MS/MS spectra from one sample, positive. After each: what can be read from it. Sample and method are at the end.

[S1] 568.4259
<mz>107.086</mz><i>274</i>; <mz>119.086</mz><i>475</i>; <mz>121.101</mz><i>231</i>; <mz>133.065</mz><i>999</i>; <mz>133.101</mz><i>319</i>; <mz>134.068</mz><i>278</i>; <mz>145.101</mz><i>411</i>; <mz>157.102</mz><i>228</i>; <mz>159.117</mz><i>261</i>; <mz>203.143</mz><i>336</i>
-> Formula candidates: C38H54N3O+, score 0.24. Fragments with one fitting formula: 159.117 C12H15+, 157.102 C12H13+, 145.101 C11H13+, 133.101 C10H13+, 121.101 C9H13+, 119.086 C9H11+, 107.086 C8H11+. RT = 571 s

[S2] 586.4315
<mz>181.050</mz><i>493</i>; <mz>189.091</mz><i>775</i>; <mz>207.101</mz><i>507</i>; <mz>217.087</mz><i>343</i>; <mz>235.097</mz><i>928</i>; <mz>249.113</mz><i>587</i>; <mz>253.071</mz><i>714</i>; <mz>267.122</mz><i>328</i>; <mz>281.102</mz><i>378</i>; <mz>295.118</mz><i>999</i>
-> Unknown. RT = 573 s

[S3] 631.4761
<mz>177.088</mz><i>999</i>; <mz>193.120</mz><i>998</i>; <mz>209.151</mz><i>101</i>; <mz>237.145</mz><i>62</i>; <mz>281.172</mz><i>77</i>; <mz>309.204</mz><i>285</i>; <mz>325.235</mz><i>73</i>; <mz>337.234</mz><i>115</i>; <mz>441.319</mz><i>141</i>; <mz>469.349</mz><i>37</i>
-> Not annotated. RT = 573 s

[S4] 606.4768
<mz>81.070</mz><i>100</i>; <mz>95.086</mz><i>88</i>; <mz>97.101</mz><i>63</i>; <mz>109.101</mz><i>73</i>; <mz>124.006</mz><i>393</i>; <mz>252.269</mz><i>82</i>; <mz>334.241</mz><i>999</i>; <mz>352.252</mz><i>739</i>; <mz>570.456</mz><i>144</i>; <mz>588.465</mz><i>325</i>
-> Ion C33H68NO6S+, likely [M+H]+ of C33H67NO6S; structure open. Confidence 0.85. RT = 577 s.
Peak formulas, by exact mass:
  81.070 C6H9+
  95.086 C7H11+
  97.101 C7H13+
  109.101 C8H13+
  124.006 C2H6NO3S+
  252.269 C17H34N+
  334.241 C17H36NO3S+
  352.252 C17H38NO4S+
  570.456 C33H64NO4S+
  588.465 C33H66NO5S+
Chance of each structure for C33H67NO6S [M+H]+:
  CC(C)CCCCCCCCCCCC(O)C(=O)NC(CS(=O)(=O)O)C(O)CCCCCCCCCCCC(C)C (in silico) 7%
  CCCCCCCCCCCCCCC(O)C(=O)NC(CS(=O)(=O)O)C(O)CCCCCCCCCCCCCC 4%
  other 89%

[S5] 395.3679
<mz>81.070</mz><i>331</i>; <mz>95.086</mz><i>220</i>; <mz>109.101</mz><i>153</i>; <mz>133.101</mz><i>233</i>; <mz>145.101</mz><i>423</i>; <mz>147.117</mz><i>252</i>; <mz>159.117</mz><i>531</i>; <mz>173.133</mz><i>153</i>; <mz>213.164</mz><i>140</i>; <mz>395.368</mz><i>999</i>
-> Tentative composition C29H47+. Class: Steroids and steroid derivatives. Confidence 0.88. RT = 581 s.
Peak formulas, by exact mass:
  81.070 C6H9+
  95.086 C7H11+
  109.101 C8H13+
  133.101 C10H13+
  145.101 C11H13+
  147.117 C11H15+
  159.117 C12H15+
  173.133 C13H17+
  213.164 C16H21+
  395.368 precursor
Chance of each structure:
  Ikshusterol, CCC(CCC(C)C1CCC2C3C(O)C=C4CC(O)CCC4(C)C3CCC12C)C(C)C as [M+H-2H2O]+ 19%
  Stigmast-4-ene-3,6-diol, CCC(CCC(C)C1CCC2C3CC(O)C4=CC(O)CCC4(C)C3CCC12C)C(C)C as [M+H-2H2O]+ 4%
  CCC(CCC(C)C1CCC2C3C=CC4=CC=CCC4(C)C3CCC12C)C(C)C as [M+H]+ 4%
  other 73%

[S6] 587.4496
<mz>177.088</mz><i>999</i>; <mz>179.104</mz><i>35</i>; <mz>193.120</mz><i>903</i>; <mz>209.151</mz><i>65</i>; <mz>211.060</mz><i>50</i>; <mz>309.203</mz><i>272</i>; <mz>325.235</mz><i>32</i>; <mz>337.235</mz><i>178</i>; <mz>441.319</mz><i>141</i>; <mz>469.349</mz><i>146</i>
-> Not annotated. RT = 582 s

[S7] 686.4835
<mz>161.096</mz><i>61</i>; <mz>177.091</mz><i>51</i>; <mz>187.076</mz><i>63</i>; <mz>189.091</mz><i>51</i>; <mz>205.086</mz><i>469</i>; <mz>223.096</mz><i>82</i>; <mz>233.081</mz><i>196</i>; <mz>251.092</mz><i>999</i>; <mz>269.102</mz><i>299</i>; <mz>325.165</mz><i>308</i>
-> Ion C37H68NO10+, likely [M+NH4]+ of C37H64O10; structure open. Confidence 0.72. RT = 583 s.
Peak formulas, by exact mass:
  161.096 C11H13O+
  177.091 C11H13O2+
  187.076 C12H11O2+
  189.091 C12H13O2+
  205.086 C12H13O3+
  223.096 C12H15O4+
  233.081 C13H13O4+
  251.092 C13H15O5+
  269.102 C13H17O6+
  325.165 C17H25O6+

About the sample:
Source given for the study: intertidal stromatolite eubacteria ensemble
Instrument: Q Exactive
Preparation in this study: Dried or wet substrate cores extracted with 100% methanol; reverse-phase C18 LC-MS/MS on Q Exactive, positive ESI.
Sample: material: stromatolite substrate core; core depth: top; method: C18 reverse phase, positive ESI, Q Exactive; extract: methanol (100%)
Project: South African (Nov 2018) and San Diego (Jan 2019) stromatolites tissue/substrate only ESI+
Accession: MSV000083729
